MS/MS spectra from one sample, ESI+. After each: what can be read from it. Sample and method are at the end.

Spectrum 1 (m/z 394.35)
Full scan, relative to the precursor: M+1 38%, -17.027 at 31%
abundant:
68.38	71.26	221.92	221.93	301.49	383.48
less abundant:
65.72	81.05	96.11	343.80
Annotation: The ion is C21H48NO5+. This scan alone may not settle the call. Retention time: 20.5 min. Energy setting: 30.

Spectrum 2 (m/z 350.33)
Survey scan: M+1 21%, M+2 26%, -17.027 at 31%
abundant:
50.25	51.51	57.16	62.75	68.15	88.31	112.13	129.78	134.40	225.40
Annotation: Tentative composition C19H44NO4+. This scan alone may not settle the call. Retention time: 20.3 min. Energy setting: 30.

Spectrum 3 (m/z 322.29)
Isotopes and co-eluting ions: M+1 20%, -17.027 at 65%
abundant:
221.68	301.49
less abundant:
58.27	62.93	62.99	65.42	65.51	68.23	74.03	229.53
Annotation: The ion is C17H40NO4+. This scan alone may not settle the call. Retention time: 20.5 min. Energy setting: 30.

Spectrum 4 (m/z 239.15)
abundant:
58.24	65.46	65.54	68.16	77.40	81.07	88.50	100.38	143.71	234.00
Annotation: The ion is C10H23O6+. This scan alone may not settle the call. The spectrum may be mixed. Retention time: 20.5 min. Energy setting: 30.

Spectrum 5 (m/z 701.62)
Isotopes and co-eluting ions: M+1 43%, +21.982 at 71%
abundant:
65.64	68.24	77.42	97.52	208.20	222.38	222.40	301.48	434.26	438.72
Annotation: The ion is C42H82N2NaO4+. Another ion of the same compound would help confirm this. Retention time: 20.5 min. Energy setting: 30.

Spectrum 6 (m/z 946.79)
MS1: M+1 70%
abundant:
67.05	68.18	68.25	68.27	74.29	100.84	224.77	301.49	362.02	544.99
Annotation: Tentative composition C59H105NNaO6+. Another ion of the same compound would help confirm this. Retention time: 20.5 min. Energy setting: 30.

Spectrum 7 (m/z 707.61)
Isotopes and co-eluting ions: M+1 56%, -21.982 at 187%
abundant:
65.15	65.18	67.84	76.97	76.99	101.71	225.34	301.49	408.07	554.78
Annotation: Tentative composition C44H80N2NaO3+. Another ion of the same compound would help confirm this. Retention time: 20.4 min. Energy setting: 30.

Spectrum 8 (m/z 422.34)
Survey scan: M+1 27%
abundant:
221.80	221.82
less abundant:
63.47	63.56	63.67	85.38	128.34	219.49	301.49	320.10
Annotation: Tentative composition C22H46NO6+. What was isolated is the M+2 isotope of that ion. Retention time: 20.5 min. Energy setting: 30.

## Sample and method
Mass spectrometer: Thermo Q Exactive HF-X Orbitrap
Run type: pooled QC
Method: reversed phase C30, polarity switching
This injection: chromatography: Reversed phase; Thermo Accucore C30 (150 x 2.1 mm, 2.6 µm); material: Blood (plasma); sample source: Plasma VLDL Fraction
Study: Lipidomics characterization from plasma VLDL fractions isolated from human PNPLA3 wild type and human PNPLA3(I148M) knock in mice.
